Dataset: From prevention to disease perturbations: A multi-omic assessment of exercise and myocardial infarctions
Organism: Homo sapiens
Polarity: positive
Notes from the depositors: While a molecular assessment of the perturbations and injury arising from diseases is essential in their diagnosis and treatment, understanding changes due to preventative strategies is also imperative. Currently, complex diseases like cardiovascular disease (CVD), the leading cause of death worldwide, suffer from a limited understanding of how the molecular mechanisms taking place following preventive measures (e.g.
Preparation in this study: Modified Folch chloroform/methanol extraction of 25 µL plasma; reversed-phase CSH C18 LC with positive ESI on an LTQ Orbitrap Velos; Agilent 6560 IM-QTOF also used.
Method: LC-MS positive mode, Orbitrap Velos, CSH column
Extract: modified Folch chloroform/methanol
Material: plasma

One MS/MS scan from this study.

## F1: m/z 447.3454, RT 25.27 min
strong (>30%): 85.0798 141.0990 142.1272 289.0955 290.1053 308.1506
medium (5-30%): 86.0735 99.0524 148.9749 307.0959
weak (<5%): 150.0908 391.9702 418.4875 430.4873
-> Ion formula probably C28H47O4+. This scan alone may not settle the call. Some main peaks are unassigned, so the spectrum may be mixed.
